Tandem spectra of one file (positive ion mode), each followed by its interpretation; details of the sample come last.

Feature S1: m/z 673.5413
149.1329 207 C11H17+
309.2592 425 C23H33+
337.2547 447 C24H33O+
338.2552 138
339.2733 168
340.2744 148
355.2634 964 C24H35O2+
356.2650 280
357.2783 999 C24H37O2+
358.2842 272
Annotation: Likely CCCCCCCCC=CCCCCCCCC(=O)OC1CCC2(C)C(C1)CC(O)C1C2CC(O)C2(C)C(C(C)CCC(=O)O)CCC12 or a close isomer (C42H72O6, [M+H]+). Class: Steroids and steroid derivatives. tR 10.1 min.
Possible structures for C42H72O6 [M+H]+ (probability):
- CCCCCCCCC=CCCCCCCCC(=O)OC1CCC2(C)C(C1)CC(O)C1C2CC(O)C2(C)C(C(C)CCC(=O)O)CCC12, p=0.08
- CCCCCCC(O)CC=CCCCCCCCC(=O)OC1CCC2(C)C(CCC3C2CC(O)C2(C)C(C(C)CCC(=O)O)CCC32)C1 (in silico), p=0.03
- something else, p=0.89

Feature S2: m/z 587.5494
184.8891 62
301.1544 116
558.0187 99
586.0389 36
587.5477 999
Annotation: The ion is C36H72N2NaO2+. Another ion of the same compound would help confirm this. tR 9.9 min.

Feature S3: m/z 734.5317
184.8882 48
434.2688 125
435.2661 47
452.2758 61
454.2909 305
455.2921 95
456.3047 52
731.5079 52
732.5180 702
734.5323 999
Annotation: The ion is C44H73NNaO6+. Another ion of the same compound would help confirm this. tR 10.3 min.

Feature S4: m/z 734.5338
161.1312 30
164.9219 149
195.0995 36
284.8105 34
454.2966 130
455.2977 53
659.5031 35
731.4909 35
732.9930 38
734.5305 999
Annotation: The ion is C44H73NNaO6+. Another ion of the same compound would help confirm this. tR 10.6 min.

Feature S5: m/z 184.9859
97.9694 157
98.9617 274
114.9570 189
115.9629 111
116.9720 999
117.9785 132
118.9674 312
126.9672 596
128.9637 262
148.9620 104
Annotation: Reads as inorganic or metal-containing ion. tR 13.3 min.

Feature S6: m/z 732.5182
184.8904 7
284.8106 10
452.2770 15 C26H39NNaO4+
454.2954 10
455.3043 6 C28H41NO4+•
657.4801 12
659.4980 7
675.4464 7 C40H62NNaO6+•
732.5159 999 C44H71NNaO6+ (precursor)
Annotation: Likely formula C44H71NO6 ([M+Na]+, ion C44H71NNaO6+). Class: Steroids and steroid derivatives. Another ion of the same compound would help confirm this. tR 10.3 min.

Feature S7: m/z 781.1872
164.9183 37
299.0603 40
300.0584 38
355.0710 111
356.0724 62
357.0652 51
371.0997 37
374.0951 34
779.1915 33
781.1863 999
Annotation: Reads as siloxane background ion. This scan alone may not settle the call. tR 10.6 min.

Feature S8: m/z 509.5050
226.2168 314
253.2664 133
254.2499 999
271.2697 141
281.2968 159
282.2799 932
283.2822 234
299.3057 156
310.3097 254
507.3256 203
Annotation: The ion is C32H65N2O2+. This scan alone may not settle the call. tR 11.2 min.

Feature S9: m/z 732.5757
201.1640 57 C15H21+
215.1784 68
321.2579 87 C24H33+
339.2679 147 C24H35O+
340.2752 62
414.3009 999 C26H40NO3+
415.3033 308
728.9975 141
729.4927 104
730.0019 56
Annotation: Likely formula C44H77NO7 ([M+H]+, ion C44H78NO7+). This scan alone may not settle the call. tR 9.8 min.
Possible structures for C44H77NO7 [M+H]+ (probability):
- CCCCCCC(O)CCCCCCCCCCC(=O)OC1CCC2(C)C(CCC3C2CC(O)C2(C)C(C(C)CCC(=O)NCC(=O)O)CCC32)C1 (in silico), p=0.13
- something else, p=0.87

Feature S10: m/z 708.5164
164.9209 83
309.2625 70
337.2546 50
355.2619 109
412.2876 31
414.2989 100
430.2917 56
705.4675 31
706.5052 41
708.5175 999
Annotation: Ion formula probably C42H71NNaO6+. Another ion of the same compound would help confirm this. tR 10.7 min.

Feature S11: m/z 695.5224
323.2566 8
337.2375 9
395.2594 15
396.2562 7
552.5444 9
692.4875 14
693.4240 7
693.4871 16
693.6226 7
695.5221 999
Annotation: The ion is C42H72NaO6+. Another ion of the same compound would help confirm this. tR 10.1 min.

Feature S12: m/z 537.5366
281.2950 181 C18H37N2+
282.2799 999 C18H36NO+
283.2831 229
299.3063 204 C18H39N2O+
300.3094 53
537.5325 22 C34H69N2O2+ (precursor)
Annotation: Tentatively N-[2-(hexadecanoylamino)ethyl]hexadecanamide, CCCCCCCCCCCCCCCC(=O)NCCNC(=O)CCCCCCCCCCCCCCC or a related isomer (C34H68N2O2, [M+H]+). Class: Fatty Acyls. tR 12.0 min.
Possible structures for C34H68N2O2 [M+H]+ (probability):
- N-[2-(hexadecanoylamino)ethyl]hexadecanamide, CCCCCCCCCCCCCCCC(=O)NCCNC(=O)CCCCCCCCCCCCCCC, p=0.68
- something else, p=0.32

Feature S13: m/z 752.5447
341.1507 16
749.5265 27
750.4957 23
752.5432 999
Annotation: The ion is C44H75NNaO7+. Another ion of the same compound would help confirm this. tR 9.5 min.

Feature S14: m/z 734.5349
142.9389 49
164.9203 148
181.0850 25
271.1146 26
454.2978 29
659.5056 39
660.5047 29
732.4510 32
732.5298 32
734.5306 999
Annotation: The ion is C44H73NNaO6+. Another ion of the same compound would help confirm this. tR 10.6 min.

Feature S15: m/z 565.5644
281.2951 115 C18H37N2+
282.2794 809 C18H36NO+
283.2825 205
299.3057 196 C18H39N2O+
309.3272 148 C20H41N2+
310.3099 999 C20H40NO+
311.3131 248
327.3390 247 C20H43N2O+
563.3616 73
565.5672 111 C36H73N2O2+ (precursor)
Annotation: Likely N-[2-(hexadecanoylamino)ethyl]octadecanamide, CCCCCCCCCCCCCCCCCC(=O)NCCNC(=O)CCCCCCCCCCCCCCC or a close isomer (C36H72N2O2, [M+H]+). Class: Fatty Acyls. tR 9.3 min.
Possible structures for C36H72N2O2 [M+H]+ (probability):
- N-[2-(hexadecanoylamino)ethyl]octadecanamide, CCCCCCCCCCCCCCCCCC(=O)NCCNC(=O)CCCCCCCCCCCCCCC, p=0.73
- something else, p=0.27

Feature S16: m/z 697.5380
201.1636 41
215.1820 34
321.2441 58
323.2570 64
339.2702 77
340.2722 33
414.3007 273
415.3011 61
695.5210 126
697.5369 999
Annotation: Ion formula probably C42H74NaO6+. This scan alone may not settle the call. tR 10.4 min.

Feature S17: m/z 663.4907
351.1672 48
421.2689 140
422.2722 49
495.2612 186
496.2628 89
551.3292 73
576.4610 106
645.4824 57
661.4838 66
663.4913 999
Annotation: The ion is C36H68N2NaO7+. This scan alone may not settle the call. tR 10.7 min.

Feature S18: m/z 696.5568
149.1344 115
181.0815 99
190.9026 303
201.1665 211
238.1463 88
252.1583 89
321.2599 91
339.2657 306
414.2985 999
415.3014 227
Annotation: Ion formula probably C44H74NO5+. This scan alone may not settle the call. tR 10.9 min.

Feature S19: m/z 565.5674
281.2965 154 C18H37N2+
282.2801 999 C18H36NO+
283.2822 228
299.3071 301 C18H39N2O+
309.3277 158 C20H41N2+
310.3109 885 C20H40NO+
311.3148 223
327.3380 177 C20H43N2O+
328.3421 87
565.5674 104 C36H73N2O2+ (precursor)
Annotation: Likely N-[2-(hexadecanoylamino)ethyl]octadecanamide, CCCCCCCCCCCCCCCCCC(=O)NCCNC(=O)CCCCCCCCCCCCCCC or a close isomer (C36H72N2O2, [M+H]+). tR 9.8 min.
Possible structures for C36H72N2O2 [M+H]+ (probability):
- N-[2-(hexadecanoylamino)ethyl]octadecanamide, CCCCCCCCCCCCCCCCCC(=O)NCCNC(=O)CCCCCCCCCCCCCCC, p=0.73
- something else, p=0.27

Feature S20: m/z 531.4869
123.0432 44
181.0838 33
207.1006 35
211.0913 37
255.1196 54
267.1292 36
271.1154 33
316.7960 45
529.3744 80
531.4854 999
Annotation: The ion is C32H64N2NaO2+. Another ion of the same compound would help confirm this. tR 11.2 min.

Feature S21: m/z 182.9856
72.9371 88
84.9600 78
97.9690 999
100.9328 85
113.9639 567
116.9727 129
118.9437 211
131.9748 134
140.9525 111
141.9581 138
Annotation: Reads as inorganic or metal-containing ion. tR 13.5 min.

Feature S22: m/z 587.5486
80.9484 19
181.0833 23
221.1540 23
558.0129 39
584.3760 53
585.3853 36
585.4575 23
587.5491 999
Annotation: The ion is C36H72N2NaO2+. Another ion of the same compound would help confirm this. tR 9.2 min.

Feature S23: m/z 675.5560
135.1161 81
149.1336 87 C11H17+
247.1685 90
261.1861 72 C17H25O2+
265.2526 76 C18H33O+
281.2465 119
299.2596 174 C18H35O3+
339.2696 135 C24H35O+
357.2790 999 C24H37O2+
358.2810 236
Annotation: Likely formula C42H74O6 ([M+H]+, ion C42H75O6+). Class: Steroids and steroid derivatives. tR 10.5 min.
Possible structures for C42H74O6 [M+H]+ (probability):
- CCCCCCC(O)CCCCCCCCCCC(=O)OC1CCC2(C)C(CCC3C2CC(O)C2(C)C(C(C)CCC(=O)O)CCC32)C1 (in silico), p=0.08
- CCCCCCC(O)CCCCCCCCCCC(=O)OC1CCC2(C)C(C1)CC(O)C1C2CCC2(C)C(C(C)CCC(=O)O)CCC12 (in silico), p=0.06
- something else, p=0.86

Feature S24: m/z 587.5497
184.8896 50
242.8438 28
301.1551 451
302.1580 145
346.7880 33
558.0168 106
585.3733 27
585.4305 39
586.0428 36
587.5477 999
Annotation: The ion is C36H72N2NaO2+. Another ion of the same compound would help confirm this. tR 9.8 min.

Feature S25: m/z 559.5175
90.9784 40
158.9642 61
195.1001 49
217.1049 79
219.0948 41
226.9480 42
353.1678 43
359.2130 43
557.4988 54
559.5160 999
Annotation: Reads as inorganic or metal-containing ion. This scan alone may not settle the call. tR 12.5 min.

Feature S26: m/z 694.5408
158.0813 157 C7H12NO3+
190.9014 152
201.1654 180
215.1804 215 C16H23+
321.2433 298 C20H33O3+
323.2565 308
339.2697 305 C24H35O+
357.2799 248 C24H37O2+
414.3011 999 C26H40NO3+
415.3048 305
Annotation: Tentatively CCCCCC=CCC=CCCCCCCCC(=O)OC1CCC2(C)C(CCC3C2CC(O)C2(C)C(C(C)CCC(=O)NCC(=O)O)CCC32)C1 or a related isomer (C44H73NO6, [M+H-H2O]+). tR 10.4 min.
Possible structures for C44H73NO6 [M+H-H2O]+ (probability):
- CCCCCC=CCC=CCCCCCCCC(=O)OC1CCC2(C)C(CCC3C2CC(O)C2(C)C(C(C)CCC(=O)NCC(=O)O)CCC32)C1, p=0.60
- something else, p=0.40

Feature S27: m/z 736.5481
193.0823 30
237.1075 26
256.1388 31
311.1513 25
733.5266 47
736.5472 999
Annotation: The ion is C44H75NNaO6+. Another ion of the same compound would help confirm this. tR 11.1 min.

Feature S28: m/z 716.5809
252.1571 89
284.8170 105
321.2596 92 C24H33+
323.2736 168 C24H35+
324.2751 151
341.2832 452 C24H37O+
342.2853 114
414.3007 153 C26H40NO3+
416.3163 999 C26H42NO3+
417.3216 339
Annotation: Likely formula C44H77NO6 ([M+H]+, ion C44H78NO6+). Class: Steroids and steroid derivatives. tR 10.5 min.
Possible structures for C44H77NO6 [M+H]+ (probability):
- CCCCCCC(O)CCCCCCCCCCC(=O)OC1CCC2(C)C(CCC3C2CCC2(C)C(C(C)CCC(=O)NCC(=O)O)CCC32)C1 (in silico), p=0.17
- something else, p=0.83

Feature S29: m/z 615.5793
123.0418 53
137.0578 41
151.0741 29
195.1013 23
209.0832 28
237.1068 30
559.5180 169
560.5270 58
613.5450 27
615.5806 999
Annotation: Reads as inorganic or metal-containing ion. This scan alone may not settle the call. tR 12.0 min.

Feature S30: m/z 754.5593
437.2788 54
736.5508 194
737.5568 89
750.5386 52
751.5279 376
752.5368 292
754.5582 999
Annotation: Ion formula probably C44H77NNaO7+. Another ion of the same compound would help confirm this. tR 9.6 min.

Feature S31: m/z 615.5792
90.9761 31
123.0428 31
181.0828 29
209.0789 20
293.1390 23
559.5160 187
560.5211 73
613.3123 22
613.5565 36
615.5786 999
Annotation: Reads as inorganic or metal-containing ion. This scan alone may not settle the call. tR 12.0 min.

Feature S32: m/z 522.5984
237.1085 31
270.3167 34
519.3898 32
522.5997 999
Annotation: The ion is C36H76N+. tR 9.3 min.

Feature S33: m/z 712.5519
158.0816 81 C7H12NO3+
201.1657 78
215.1807 95 C16H23+
252.1607 62 C14H22NO3+
321.2579 90 C24H33+
339.2697 217 C24H35O+
414.3003 999 C26H40NO3+
415.3061 270
454.2917 78
710.5327 188
Annotation: Tentatively CCCCCC=CCC=CCCCCCCCC(=O)OC1CCC2(C)C(CCC3C2CC(O)C2(C)C(C(C)CCC(=O)NCC(=O)O)CCC32)C1 or a related isomer (C44H73NO6, [M+H]+). Class: Steroids and steroid derivatives. tR 10.6 min.
Possible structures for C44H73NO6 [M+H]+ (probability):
- CCCCCC=CCC=CCCCCCCCC(=O)OC1CCC2(C)C(CCC3C2CC(O)C2(C)C(C(C)CCC(=O)NCC(=O)O)CCC32)C1, p=0.56
- something else, p=0.44

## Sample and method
Source: Homo sapiens
Acquired on: maXis
Study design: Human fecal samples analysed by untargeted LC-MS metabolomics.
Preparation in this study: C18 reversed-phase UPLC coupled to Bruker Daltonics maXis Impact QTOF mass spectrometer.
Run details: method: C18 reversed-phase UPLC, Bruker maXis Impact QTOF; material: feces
Title: ONR - Human- QTOF
MassIVE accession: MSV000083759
